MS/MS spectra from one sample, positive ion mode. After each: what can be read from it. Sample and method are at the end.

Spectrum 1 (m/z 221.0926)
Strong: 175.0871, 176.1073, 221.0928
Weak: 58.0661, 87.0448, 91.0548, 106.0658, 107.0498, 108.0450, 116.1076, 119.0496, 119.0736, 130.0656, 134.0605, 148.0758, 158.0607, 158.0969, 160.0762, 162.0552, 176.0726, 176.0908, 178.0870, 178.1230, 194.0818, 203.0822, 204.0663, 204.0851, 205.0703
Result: Ion C11H13N2O3+, likely [M+H]+ of C11H12N2O3; structure open. Confidence 0.74. Observed at 202 s.
Peaks:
58.0661 = C3H8N+
87.0448 = C4H7O2+
91.0548 = C7H7+
106.0658 = C7H8N+
107.0498 = C7H7O+
108.0450 = C6H6NO+
119.0496 = C8H7O+
119.0736 = C8H9N+•
130.0656 = C9H8N+ (loss of C2H5NO3)
134.0605 = C8H8NO+ (loss of C3H5NO2)
148.0758 = C9H10NO+ (loss of C2H3NO2)
158.0607 = C10H8NO+ (loss of CH5NO2)
160.0762 = C10H10NO+ (loss of CH3NO2)
162.0552 = C9H8NO2+ (loss of C2H5NO)
175.0871 = C10H11N2O+ (loss of CH2O2)
178.0870 = C10H12NO2+ (loss of HNCO)
194.0818 = C10H12NO3+ (loss of HCN)
203.0822 = C11H11N2O2+ (loss of H2O)
204.0663 = C11H10NO3+ (loss of NH3)
221.0928 = C11H13N2O3+ (precursor)

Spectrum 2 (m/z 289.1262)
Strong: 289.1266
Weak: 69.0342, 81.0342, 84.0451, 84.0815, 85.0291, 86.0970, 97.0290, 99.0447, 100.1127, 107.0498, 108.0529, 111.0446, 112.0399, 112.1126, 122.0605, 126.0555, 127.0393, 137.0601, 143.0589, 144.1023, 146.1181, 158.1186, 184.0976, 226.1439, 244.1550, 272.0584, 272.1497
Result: Low-mass fragments fit 158.1186 C8H16NO2+, 146.1181 C7H16NO2+, 144.1023 C7H14NO2+, 126.0555 C6H8NO2+, 122.0605 C7H8NO+, 112.1126 C7H14N+, 112.0399 C5H6NO2+, 111.0446 C6H7O2+, 107.0498 C7H7O+, 100.1127 C6H14N+, 99.0447 C5H7O2+, 97.0290 C5H5O2+, 86.0970 C5H12N+, 85.0291 C4H5O2+, 84.0815 C5H10N+, 84.0451 C4H6NO+, 81.0342 C5H5O+, 69.0342 C4H5O+. Possible markers: 86.0970 (leucine or isoleucine immonium), 84.0815 (lysine or pipecolate immonium), 84.0451 (glutamate or glutamine fragment). Observed at 201 s.

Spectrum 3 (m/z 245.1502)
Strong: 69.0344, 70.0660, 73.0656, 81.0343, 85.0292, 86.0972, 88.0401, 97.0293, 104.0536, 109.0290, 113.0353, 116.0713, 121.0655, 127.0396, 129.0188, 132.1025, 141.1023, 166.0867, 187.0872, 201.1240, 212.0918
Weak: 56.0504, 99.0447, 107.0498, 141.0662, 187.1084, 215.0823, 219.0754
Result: Ion C11H21N2O4+, likely [M+H]+ of C11H20N2O4; structure open. Confidence 0.79. Observed at 203 s.
Peaks:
56.0504 = C3H6N+
69.0344 = C4H5O+
70.0660 = C4H8N+
73.0656 = C4H9O+
81.0343 = C5H5O+
85.0292 = C4H5O2+
86.0972 = C5H12N+
88.0401 = C3H6NO2+
97.0293 = C5H5O2+
99.0447 = C5H7O2+
107.0498 = C7H7O+
109.0290 = C6H5O2+
113.0353 = C4H5N2O2+
116.0713 = C5H10NO2+
121.0655 = C8H9O+
127.0396 = C6H7O3+
129.0188 = C5H5O4+
132.1025 = C6H14NO2+
141.0662 = C6H9N2O2+
141.1023 = C7H13N2O+
166.0867 = C9H12NO2+ (loss of C2H9NO2)
187.1084 = C8H15N2O3+ (loss of C3H6O)
201.1240 = C9H17N2O3+ (loss of C2H4O)

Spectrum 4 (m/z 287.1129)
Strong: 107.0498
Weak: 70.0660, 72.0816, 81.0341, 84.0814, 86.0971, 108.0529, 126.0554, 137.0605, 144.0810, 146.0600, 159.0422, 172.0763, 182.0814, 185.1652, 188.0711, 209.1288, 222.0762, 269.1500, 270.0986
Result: Best ion formula, uncertain: C13H19O7+. This ion alone may not settle the call. Confidence 0.85. Observed at 205 s.
Peaks:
107.0498 = C7H7O+
137.0605 = C8H9O2+

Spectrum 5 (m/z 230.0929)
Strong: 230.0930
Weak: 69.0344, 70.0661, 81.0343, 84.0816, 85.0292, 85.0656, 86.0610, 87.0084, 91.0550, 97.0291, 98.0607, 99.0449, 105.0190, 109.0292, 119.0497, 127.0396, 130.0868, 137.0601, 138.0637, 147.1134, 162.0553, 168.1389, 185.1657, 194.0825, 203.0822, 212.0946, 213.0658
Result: Ion C12H12N3O2+, likely [M+H]+ of C12H11N3O2; structure open. Confidence 0.89. Observed at 204 s.
Peaks:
69.0344 = C4H5O+
70.0661 = C4H8N+
81.0343 = C5H5O+
85.0292 = C4H5O2+
86.0610 = C4H8NO+
91.0550 = C7H7+
97.0291 = C5H5O2+
98.0607 = C5H8NO+
99.0449 = C5H7O2+
109.0292 = C6H5O2+
119.0497 = C8H7O+
137.0601 = C8H9O2+ (loss of C4H3N3)
162.0553 = C9H8NO2+ (loss of C3H4N2)
203.0822 = C11H11N2O2+ (loss of HCN)
230.0930 = C12H12N3O2+ (precursor)

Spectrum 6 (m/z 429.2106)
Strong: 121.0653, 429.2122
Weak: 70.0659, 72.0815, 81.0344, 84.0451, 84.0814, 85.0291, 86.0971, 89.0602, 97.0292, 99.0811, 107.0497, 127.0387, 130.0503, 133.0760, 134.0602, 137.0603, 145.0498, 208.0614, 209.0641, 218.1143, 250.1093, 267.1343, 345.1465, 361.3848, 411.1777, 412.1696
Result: Low-mass fragments fit 130.0503 C5H8NO3+, 121.0653 C8H9O+, 107.0497 C7H7O+, 99.0811 C6H11O+, 97.0292 C5H5O2+, 89.0602 C4H9O2+, 86.0971 C5H12N+, 85.0291 C4H5O2+, 84.0814 C5H10N+, 84.0451 C4H6NO+, 72.0815 C4H10N+, 70.0659 C4H8N+. Possible markers: 89.0602 (polyethylene glycol unit), 86.0971 (leucine or isoleucine immonium), 84.0814 (lysine or pipecolate immonium). Observed at 204 s.

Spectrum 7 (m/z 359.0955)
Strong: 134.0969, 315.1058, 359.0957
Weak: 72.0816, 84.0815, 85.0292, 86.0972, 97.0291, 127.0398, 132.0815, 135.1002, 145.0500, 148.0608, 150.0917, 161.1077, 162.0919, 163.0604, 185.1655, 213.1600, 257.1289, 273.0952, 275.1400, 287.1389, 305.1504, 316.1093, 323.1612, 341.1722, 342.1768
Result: Mass differences fit CO2 to 315.1058, C3H2O3 to 273.0952. Low-mass fragments fit 150.0917 C9H12NO+, 145.0500 C6H9O4+, 134.0969 C9H12N+, 86.0972 C5H12N+, 85.0292 C4H5O2+, 72.0816 C4H10N+. Possible markers: 86.0972 (leucine or isoleucine immonium). Observed at 204 s.

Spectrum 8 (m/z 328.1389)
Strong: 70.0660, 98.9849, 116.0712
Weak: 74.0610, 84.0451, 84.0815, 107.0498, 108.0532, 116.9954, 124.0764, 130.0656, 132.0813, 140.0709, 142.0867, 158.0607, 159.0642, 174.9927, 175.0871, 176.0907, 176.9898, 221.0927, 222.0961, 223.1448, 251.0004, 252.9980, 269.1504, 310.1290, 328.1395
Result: Best ion formula, uncertain: C18H19N2O4+. What was isolated is the M+1 isotope of that ion. Observed at 203 s.

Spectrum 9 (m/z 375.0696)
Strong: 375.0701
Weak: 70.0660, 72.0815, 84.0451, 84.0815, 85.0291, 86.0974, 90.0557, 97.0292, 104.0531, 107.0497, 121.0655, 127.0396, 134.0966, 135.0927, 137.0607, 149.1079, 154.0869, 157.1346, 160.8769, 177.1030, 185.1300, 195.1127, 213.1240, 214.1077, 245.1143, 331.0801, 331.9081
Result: Mass differences fit CO2 to 331.0801. Low-mass fragments fit 157.1346 C8H17N2O+, 154.0869 C8H12NO2+, 149.1079 C9H13N2+, 137.0607 C8H9O2+, 135.0927 C8H11N2+, 127.0396 C6H7O3+, 121.0655 C8H9O+, 107.0497 C7H7O+, 97.0292 C5H5O2+, 90.0557 C3H8NO2+, 85.0291 C4H5O2+, 84.0815 C5H10N+, 84.0451 C4H6NO+, 72.0815 C4H10N+. Observed at 204 s.

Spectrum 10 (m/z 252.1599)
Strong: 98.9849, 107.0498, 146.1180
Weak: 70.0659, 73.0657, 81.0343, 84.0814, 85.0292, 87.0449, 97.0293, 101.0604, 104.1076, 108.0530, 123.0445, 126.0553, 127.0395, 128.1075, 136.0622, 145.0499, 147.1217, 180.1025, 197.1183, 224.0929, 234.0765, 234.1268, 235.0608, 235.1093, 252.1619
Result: Ion C14H22NO3+, likely [M+H]+ of C14H21NO3; structure open. Confidence 0.83. Observed at 199 s.
Peaks:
73.0657 = C4H9O+
85.0292 = C4H5O2+
101.0604 = C5H9O2+
107.0498 = C7H7O+
146.1180 = C7H16NO2+
252.1619 = C14H22NO3+ (precursor)

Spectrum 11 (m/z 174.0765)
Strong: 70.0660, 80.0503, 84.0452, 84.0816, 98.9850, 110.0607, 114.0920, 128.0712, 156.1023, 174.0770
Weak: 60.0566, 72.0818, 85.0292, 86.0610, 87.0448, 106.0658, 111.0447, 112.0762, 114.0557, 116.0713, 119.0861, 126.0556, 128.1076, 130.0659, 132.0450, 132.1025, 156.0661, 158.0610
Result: Composition C7H12NO4+; not identified further. Confidence 0.95. Observed at 202 s.
Peaks:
70.0660 = C4H8N+
72.0818 = C4H10N+
80.0503 = C5H6N+ (loss of C2H6O4)
84.0452 = C4H6NO+ (loss of C3H6O3)
84.0816 = C5H10N+ (loss of C2H2O4)
85.0292 = C4H5O2+ (loss of C3H7NO2)
86.0610 = C4H8NO+ (loss of C3H4O3)
87.0448 = C4H7O2+ (loss of C3H5NO2)
110.0607 = C6H8NO+ (loss of CH2O2 + H2O)
111.0447 = C6H7O2+ (loss of CH5NO2)
112.0762 = C6H10NO+ (loss of CH2O3)
114.0557 = C5H8NO2+ (loss of C2H4O2)
116.0713 = C5H10NO2+ (loss of C2H2O2)
126.0556 = C6H8NO2+ (loss of CH4O2)
128.0712 = C6H10NO2+ (loss of CH2O2)
156.0661 = C7H10NO3+ (loss of H2O)
174.0770 = C7H12NO4+ (precursor)

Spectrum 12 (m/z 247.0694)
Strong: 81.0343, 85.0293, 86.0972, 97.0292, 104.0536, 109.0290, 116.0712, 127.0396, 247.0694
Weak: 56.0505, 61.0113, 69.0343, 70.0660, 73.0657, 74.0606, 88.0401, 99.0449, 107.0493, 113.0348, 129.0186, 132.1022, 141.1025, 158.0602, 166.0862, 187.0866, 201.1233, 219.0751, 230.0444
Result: Ion C10H12N2NaO4+, likely [M+Na]+ of C10H12N2O4; structure open. This ion alone may not settle the call. Confidence 0.81. Observed at 200 s.
Peaks:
56.0505 = C3H6N+
69.0343 = C4H5O+
70.0660 = C4H8N+
73.0657 = C4H9O+
74.0606 = C3H8NO+
81.0343 = C5H5O+
85.0293 = C4H5O2+
88.0401 = C3H6NO2+
97.0292 = C5H5O2+
99.0449 = C5H7O2+
107.0493 = C7H7O+
109.0290 = C6H5O2+
113.0348 = C4H5N2O2+
116.0712 = C5H10NO2+
127.0396 = C6H7O3+
129.0186 = C5H5O4+
158.0602 = C10H8NO+ (loss of H4NNaO3)
166.0862 = C9H12NO2+ (loss of CNNaO2)
219.0751 = C9H12N2NaO3+ (loss of CO)
230.0444 = C10H9NNaO4+ (loss of NH3)
247.0694 = C10H12N2NaO4+ (precursor)

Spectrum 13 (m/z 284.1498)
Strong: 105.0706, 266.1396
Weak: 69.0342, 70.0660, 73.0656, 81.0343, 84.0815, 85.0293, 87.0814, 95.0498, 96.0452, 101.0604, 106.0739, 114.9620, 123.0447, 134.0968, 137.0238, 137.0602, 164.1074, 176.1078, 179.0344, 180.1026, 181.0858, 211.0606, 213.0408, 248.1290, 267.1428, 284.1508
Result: Tentatively 3,4,5,6-tetrahydroxy-2-(2-phenylethylamino)hexanal, O=CC(NCCc1ccccc1)C(O)C(O)C(O)CO or a related isomer (C14H21NO5, [M+H]+). Confidence 0.53. Observed at 202 s.
Possible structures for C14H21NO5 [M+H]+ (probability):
3,4,5,6-tetrahydroxy-2-(2-phenylethylamino)hexanal, O=CC(NCCc1ccccc1)C(O)C(O)C(O)CO 0.10
OCC1OC(O)C(NCCc2ccccc2)C(O)C1O (in silico) 0.04
other 0.86
Peaks:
70.0660 = C4H8N+
73.0656 = C4H9O+
81.0343 = C5H5O+
101.0604 = C5H9O2+
105.0706 = C8H9+
164.1074 = C10H14NO+
176.1078 = C11H14NO+
211.0606 = C10H11O5+ (loss of C4H11N)
248.1290 = C14H18NO3+ (loss of 2 H2O)
266.1396 = C14H20NO4+ (loss of H2O)
284.1508 = C14H22NO5+ (precursor)

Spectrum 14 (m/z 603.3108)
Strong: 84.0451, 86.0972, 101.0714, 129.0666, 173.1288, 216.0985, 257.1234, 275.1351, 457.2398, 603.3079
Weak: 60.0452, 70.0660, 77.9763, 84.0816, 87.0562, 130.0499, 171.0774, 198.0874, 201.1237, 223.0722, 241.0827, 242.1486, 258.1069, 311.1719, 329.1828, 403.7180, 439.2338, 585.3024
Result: Low-mass fragments fit 171.0774 C7H11N2O3+, 129.0666 C5H9N2O2+, 101.0714 C4H9N2O+, 87.0562 C3H7N2O+, 86.0972 C5H12N+, 84.0816 C5H10N+, 84.0451 C4H6NO+, 60.0452 C2H6NO+. Possible markers: 86.0972 (leucine or isoleucine immonium), 84.0451 (glutamate or glutamine fragment). Ranked ion formulas (unconfirmed): C24H43N8O10+ (91% of fragment height). Observed at 203 s.

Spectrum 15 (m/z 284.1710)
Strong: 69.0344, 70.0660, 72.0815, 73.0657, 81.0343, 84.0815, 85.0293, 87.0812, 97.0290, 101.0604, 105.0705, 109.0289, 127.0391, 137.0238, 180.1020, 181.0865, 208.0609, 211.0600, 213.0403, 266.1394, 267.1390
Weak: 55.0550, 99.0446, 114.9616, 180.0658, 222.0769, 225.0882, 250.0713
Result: Best ion formula, uncertain: C11H26NO7+. Confidence 0.79. Observed at 200 s.
Peaks:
55.0550 = C4H7+
69.0344 = C4H5O+
73.0657 = C4H9O+
81.0343 = C5H5O+
85.0293 = C4H5O2+
87.0812 = C5H11O+
97.0290 = C5H5O2+
99.0446 = C5H7O2+
101.0604 = C5H9O2+
105.0705 = C8H9+
109.0289 = C6H5O2+
127.0391 = C6H7O3+
137.0238 = C7H5O3+
180.1020 = C10H14NO2+
181.0865 = C10H13O3+

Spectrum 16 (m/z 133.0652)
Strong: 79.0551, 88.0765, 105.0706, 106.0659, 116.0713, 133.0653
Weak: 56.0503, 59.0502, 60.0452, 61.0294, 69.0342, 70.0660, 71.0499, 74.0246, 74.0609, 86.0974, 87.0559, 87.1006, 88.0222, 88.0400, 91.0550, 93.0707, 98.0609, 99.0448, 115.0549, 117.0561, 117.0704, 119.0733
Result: Mass differences fit CO to 105.0706, C2H2O to 91.0550. Low-mass fragments fit 117.0704 C9H9+, 105.0706 C8H9+, 91.0550 C7H7+, 79.0551 C6H7+. Observed at 200 s.

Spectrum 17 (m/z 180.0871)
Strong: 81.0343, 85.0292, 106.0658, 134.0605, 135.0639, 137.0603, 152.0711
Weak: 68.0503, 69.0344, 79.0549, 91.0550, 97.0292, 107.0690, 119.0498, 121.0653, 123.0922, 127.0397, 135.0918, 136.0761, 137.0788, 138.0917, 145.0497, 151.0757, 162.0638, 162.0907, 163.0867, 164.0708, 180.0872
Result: Best ion formula, uncertain: C6H14NO5+. A better scan would help confirm this. Observed at 199 s.

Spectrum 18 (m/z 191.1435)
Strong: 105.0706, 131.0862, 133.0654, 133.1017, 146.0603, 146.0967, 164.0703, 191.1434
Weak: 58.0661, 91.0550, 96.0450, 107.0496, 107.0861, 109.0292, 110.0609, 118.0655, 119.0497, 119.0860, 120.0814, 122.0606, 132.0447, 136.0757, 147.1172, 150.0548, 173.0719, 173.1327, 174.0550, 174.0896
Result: Mass differences fit H2O to 173.1327. Low-mass fragments fit 147.1172 C11H15+, 146.0967 C10H12N+, 133.1017 C10H13+, 131.0862 C10H11+, 120.0814 C8H10N+, 119.0860 C9H11+, 118.0655 C8H8N+, 107.0861 C8H11+, 107.0496 C7H7O+, 105.0706 C8H9+, 91.0550 C7H7+. Observed at 201 s.

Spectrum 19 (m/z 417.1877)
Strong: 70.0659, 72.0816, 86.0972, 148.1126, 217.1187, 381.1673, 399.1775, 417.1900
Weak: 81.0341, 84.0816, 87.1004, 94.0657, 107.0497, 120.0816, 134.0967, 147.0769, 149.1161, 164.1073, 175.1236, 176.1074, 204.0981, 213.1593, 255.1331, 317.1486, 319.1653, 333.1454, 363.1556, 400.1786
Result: Mass differences fit H2O to 399.1775, 2 H2O to 381.1673. Ranked ion formulas (unconfirmed): C18H29N2O9+ (75% of fragment height). The first would be C18H28N2O9 as [M+H]+. Under C18H29N2O9+: assigned ions: 399.1775 C18H27N2O8+, 381.1673 C18H25N2O7+, 333.1454 C17H21N2O5+, 217.1187 C9H17N2O4+, 176.1074 C11H14NO+, 175.1236 C11H15N2+, 164.1073 C10H14NO+, 148.1126 C10H14N+, 147.0769 C5H11N2O3+, 134.0967 C9H12N+, 120.0816 C8H10N+, 107.0497 C7H7O+, 94.0657 C6H8N+, 86.0972 C5H12N+, 84.0816 C5H10N+, 81.0341 C5H5O+, 72.0816 C4H10N+, 70.0659 C4H8N+. Observed at 204 s.

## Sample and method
Organism or sample type: Cyrtopodium glutiniferum
Instrument: Q Exactive Plus
Preparation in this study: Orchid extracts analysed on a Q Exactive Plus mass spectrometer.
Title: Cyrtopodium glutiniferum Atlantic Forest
